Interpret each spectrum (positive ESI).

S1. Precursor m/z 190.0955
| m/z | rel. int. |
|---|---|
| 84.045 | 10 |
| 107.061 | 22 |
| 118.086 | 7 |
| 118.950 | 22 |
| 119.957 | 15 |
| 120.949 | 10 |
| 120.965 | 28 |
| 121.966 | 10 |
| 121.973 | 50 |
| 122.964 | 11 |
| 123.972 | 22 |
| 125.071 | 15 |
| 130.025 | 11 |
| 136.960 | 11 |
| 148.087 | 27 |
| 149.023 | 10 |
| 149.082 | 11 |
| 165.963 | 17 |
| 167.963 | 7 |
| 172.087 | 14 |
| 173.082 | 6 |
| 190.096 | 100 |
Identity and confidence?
Formula: undetermined. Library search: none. Retention 595 s.

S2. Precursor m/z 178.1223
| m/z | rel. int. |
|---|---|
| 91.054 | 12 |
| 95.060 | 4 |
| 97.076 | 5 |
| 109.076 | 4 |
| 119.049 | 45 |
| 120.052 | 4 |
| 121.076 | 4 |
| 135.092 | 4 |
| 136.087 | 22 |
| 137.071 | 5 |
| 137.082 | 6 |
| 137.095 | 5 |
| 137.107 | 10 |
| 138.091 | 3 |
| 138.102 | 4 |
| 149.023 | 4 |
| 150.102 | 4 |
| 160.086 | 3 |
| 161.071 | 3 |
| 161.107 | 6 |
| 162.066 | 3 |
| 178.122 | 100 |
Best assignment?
Composition C11H16NO+; not identified further. This scan alone may not settle the call. Retention 587 s.

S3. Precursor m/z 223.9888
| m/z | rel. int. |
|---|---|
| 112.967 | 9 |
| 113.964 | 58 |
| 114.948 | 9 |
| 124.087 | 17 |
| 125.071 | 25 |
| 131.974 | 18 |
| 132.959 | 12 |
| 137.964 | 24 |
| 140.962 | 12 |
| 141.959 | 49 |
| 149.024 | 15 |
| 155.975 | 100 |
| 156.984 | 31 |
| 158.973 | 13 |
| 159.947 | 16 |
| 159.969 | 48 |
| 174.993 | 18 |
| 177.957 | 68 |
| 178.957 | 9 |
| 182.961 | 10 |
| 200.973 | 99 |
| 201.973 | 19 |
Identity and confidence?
Reads as inorganic or metal-containing ion. Retention 598 s.

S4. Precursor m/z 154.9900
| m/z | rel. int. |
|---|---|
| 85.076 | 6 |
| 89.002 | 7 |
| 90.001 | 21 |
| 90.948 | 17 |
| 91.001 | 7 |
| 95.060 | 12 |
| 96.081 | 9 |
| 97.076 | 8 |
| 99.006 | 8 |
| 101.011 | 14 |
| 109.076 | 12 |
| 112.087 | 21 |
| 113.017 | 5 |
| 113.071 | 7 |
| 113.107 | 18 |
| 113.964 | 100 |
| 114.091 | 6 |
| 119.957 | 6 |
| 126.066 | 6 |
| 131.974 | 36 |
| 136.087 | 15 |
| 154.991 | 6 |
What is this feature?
Probably not a sample metabolite as such: iron adduct ion, FeC4H7N2O+. Retention 590 s.

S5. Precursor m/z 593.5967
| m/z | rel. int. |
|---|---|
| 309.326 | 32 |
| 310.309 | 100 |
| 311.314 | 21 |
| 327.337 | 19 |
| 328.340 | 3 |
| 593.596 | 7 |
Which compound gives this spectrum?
Tentatively CCCCCCCCCCCCCCCCCC(=O)NCCNC(=O)CCCCCCCCCCCCCCCCC or a related isomer (C38H76N2O2, [M+H]+). Likely class: Fatty Acyls. Retention 582 s.
Annotated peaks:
- m/z 593.596 C38H77N2O2+ precursor
- m/z 327.337 C20H43N2O+
- m/z 310.309 C20H40NO+
- m/z 309.326 C20H41N2+
Structure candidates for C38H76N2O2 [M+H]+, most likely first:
- CCCCCCCCCCCCCCCCCC(=O)NCCNC(=O)CCCCCCCCCCCCCCCCC (0.44)
- none of these (0.56)

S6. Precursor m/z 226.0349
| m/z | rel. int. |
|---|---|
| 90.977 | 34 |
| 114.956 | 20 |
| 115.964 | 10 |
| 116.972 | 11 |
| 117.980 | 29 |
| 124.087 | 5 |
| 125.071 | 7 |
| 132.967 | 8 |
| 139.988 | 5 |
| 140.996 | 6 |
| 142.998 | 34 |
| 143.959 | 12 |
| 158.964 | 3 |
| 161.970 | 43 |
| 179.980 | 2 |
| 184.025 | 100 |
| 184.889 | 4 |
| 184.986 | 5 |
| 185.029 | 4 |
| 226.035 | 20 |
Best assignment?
Reads as inorganic or metal-containing ion. This scan alone may not settle the call. Retention 584 s.

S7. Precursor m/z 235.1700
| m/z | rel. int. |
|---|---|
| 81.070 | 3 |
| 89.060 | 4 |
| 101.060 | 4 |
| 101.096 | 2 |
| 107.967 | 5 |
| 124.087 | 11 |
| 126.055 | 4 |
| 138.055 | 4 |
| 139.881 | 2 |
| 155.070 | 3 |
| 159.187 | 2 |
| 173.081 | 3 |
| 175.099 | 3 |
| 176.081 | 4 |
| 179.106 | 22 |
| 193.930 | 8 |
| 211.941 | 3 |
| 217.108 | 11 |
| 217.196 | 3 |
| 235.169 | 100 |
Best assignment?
C15H23O2+; most likely C15H22O2 as [M+H]+. No structure assigned. Retention 597 s.

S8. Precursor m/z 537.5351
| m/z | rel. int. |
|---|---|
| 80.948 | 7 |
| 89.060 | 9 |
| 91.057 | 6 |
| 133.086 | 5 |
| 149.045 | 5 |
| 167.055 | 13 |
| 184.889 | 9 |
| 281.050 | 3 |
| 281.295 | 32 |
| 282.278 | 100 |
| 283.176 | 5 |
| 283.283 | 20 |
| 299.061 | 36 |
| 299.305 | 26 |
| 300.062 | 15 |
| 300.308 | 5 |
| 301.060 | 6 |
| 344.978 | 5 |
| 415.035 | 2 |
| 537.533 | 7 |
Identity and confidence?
Tentatively N-[2-(hexadecanoylamino)ethyl]hexadecanamide, CCCCCCCCCCCCCCCC(=O)NCCNC(=O)CCCCCCCCCCCCCCC or a related isomer (C34H68N2O2, [M+H]+). This scan alone may not settle the call. Retention 586 s.
Annotated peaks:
- m/z 537.533 C34H69N2O2+ precursor
- m/z 299.305 C18H39N2O+
- m/z 282.278 C18H36NO+
- m/z 281.295 C18H37N2+
Structure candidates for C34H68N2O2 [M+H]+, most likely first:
- N-[2-(hexadecanoylamino)ethyl]hexadecanamide, CCCCCCCCCCCCCCCC(=O)NCCNC(=O)CCCCCCCCCCCCCCC (0.61)
- none of these (0.39)

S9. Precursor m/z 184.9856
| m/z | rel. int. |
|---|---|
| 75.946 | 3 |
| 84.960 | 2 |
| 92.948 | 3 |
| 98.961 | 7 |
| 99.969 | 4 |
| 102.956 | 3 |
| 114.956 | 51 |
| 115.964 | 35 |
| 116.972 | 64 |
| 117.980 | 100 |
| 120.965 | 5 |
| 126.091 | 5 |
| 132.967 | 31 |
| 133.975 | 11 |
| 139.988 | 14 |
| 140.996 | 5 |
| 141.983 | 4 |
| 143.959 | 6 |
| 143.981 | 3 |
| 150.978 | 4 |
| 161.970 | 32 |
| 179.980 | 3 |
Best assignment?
Reads as inorganic or metal-containing ion. Retention 598 s.

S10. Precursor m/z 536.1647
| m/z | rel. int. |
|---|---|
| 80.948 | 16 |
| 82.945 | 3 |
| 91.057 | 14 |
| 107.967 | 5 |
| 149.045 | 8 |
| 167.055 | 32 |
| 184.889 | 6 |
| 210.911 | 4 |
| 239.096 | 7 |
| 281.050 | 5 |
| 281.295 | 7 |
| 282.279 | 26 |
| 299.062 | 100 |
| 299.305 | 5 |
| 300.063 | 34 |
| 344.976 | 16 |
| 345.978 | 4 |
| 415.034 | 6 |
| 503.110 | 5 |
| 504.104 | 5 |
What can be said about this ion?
Reads as siloxane background ion. Retention 597 s.

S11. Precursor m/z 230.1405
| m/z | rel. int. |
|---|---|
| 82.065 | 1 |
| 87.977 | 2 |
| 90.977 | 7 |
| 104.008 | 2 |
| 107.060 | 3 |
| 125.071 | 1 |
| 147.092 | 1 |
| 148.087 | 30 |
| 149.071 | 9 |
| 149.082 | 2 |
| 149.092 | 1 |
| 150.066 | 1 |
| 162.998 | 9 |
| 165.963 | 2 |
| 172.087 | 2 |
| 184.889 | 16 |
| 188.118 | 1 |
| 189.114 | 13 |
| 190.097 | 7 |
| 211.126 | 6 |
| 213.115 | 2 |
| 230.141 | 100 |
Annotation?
Composition C12H16N5+; not identified further. Retention 586 s.

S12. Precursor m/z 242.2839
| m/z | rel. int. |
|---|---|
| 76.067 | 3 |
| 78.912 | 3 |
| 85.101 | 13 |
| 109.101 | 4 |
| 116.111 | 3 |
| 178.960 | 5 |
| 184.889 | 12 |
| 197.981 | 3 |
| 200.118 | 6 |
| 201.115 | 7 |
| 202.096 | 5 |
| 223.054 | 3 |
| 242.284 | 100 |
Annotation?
Composition C16H36N+; not identified further. Retention 583 s.

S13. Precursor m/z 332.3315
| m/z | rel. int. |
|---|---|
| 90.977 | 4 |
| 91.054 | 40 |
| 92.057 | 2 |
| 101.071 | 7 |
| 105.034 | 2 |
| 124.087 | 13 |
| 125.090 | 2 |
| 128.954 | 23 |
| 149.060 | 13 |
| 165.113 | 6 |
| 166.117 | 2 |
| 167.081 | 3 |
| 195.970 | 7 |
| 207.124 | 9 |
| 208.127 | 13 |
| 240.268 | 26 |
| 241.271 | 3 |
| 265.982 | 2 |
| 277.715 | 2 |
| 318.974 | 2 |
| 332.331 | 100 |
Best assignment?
[M]+ of C23H42N; probably Benzyl-dimethyl-tetradecylammonium, CCCCCCCCCCCCCC[N+](C)(C)Cc1ccccc1 or a near isomer. Retention 587 s.

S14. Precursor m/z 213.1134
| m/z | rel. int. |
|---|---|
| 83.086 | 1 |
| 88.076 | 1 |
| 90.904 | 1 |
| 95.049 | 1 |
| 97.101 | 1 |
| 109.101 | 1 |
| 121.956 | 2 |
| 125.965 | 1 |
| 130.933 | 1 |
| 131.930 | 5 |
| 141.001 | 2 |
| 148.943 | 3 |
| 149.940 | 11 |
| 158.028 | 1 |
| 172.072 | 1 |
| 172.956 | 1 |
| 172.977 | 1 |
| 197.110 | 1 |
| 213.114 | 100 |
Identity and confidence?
Reads as inorganic or metal-containing ion. This scan alone may not settle the call. Retention 598 s.

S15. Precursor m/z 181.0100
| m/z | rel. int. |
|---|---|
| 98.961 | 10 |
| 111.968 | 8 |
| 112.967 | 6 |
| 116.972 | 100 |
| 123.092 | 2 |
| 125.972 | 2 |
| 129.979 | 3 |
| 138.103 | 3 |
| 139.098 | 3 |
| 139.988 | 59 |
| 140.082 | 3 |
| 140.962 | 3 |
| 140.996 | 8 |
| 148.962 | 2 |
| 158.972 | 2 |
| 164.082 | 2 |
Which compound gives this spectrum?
Reads as inorganic or metal-containing ion. This scan alone may not settle the call. Retention 592 s.

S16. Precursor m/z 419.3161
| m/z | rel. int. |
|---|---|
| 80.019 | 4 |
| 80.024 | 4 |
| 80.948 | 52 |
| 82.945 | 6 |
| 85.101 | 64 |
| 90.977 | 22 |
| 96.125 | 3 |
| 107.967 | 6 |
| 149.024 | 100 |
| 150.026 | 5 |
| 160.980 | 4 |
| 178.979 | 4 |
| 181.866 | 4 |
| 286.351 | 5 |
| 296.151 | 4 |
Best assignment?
C26H43O4+; most likely C26H42O4 as [M+H]+. No structure assigned. This scan alone may not settle the call. Retention 595 s.
Annotated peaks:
- m/z 149.024 C8H5O3+
- m/z 85.101 C6H13+
Structure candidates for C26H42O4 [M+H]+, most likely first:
- Diisononyl phthalate, CC(C)CCCCCCOC(=O)c1ccccc1C(=O)OCCCCCCC(C)C (0.30)
- Bis(3,5,5-trimethylhexyl) phthalate, CC(CCOC(=O)c1ccccc1C(=O)OCCC(C)CC(C)(C)C)CC(C)(C)C (0.05)
- Dinonyl phthalate, CCCCCCCCCOC(=O)c1ccccc1C(=O)OCCCCCCCCC (0.05)
- none of these (0.60)

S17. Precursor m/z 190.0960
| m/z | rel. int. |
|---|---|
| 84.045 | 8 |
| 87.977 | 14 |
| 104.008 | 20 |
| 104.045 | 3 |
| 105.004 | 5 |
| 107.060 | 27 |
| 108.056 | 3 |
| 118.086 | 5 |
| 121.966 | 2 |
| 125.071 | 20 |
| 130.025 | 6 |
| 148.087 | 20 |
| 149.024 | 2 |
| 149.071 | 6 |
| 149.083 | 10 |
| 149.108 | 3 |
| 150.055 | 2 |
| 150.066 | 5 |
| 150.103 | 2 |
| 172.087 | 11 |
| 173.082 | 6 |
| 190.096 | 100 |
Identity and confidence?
Formula: undetermined. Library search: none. Retention 586 s.

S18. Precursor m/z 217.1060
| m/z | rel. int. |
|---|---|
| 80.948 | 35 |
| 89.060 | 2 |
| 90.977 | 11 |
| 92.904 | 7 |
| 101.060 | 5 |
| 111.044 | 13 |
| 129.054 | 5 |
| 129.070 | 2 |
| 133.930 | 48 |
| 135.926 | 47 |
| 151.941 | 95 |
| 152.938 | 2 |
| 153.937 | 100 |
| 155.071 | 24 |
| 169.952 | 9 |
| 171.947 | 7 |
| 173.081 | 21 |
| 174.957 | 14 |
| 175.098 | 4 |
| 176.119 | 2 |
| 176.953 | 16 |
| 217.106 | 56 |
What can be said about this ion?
Reads as inorganic or metal-containing ion. Retention 596 s.

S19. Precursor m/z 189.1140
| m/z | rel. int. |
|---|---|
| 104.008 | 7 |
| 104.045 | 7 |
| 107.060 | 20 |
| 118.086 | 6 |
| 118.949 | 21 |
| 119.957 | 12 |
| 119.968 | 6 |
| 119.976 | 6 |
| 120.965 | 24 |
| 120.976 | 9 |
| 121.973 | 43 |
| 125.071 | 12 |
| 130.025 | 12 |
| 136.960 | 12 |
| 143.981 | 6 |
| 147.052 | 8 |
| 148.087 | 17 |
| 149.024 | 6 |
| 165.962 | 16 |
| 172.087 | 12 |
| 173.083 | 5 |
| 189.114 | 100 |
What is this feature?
Ion formula probably C10H13N4+. This scan alone may not settle the call. Retention 593 s.

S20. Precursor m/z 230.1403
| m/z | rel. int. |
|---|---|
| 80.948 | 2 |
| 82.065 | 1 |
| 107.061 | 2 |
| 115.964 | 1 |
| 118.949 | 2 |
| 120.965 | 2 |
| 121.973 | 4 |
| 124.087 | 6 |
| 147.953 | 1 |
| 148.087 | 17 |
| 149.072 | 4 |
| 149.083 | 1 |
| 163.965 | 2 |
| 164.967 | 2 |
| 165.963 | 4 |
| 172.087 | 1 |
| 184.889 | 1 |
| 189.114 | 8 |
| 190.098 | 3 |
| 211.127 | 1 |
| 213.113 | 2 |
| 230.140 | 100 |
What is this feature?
Composition C12H16N5+; not identified further. This scan alone may not settle the call. Retention 598 s.
Annotated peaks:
- m/z 230.140 C12H16N5+ precursor
- m/z 213.113 C12H13N4+ (NH3 lost)
- m/z 189.114 C10H13N4+ (C2H3N lost)
- m/z 172.087 C10H10N3+ (C2H6N2 lost)
- m/z 149.083 C7H9N4+ (C5H7N lost)
- m/z 148.087 C8H10N3+ (C4H6N2 lost)
- m/z 124.087 C6H10N3+ (C6H6N2 lost)
- m/z 107.061 C6H7N2+ (C6H9N3 lost)
- m/z 82.065 C5H8N+ (C7H8N4 lost)

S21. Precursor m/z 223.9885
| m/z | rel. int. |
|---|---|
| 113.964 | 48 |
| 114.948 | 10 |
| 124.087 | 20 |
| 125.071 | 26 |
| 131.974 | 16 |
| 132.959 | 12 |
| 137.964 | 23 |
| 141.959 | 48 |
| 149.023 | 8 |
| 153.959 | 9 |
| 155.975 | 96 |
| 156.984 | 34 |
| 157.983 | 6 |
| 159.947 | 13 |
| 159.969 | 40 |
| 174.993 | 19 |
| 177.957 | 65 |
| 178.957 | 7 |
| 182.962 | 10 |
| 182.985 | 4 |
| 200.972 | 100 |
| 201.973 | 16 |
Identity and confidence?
Reads as inorganic or metal-containing ion. Retention 591 s.

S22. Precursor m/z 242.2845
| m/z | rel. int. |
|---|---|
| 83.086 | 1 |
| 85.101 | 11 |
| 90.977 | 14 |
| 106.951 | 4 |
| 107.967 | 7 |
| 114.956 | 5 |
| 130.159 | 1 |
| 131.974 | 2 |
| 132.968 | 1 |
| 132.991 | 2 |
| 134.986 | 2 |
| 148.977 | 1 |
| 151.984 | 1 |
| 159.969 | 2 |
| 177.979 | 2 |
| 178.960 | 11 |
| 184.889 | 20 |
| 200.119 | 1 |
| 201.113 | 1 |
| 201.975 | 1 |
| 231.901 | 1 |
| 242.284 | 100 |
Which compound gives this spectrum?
Composition C16H36N+; not identified further. Retention 591 s.

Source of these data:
Instrument: Q Exactive
Run type: blank
Project: ONR RatStudy
Tags: Sleep Deprivation
MassIVE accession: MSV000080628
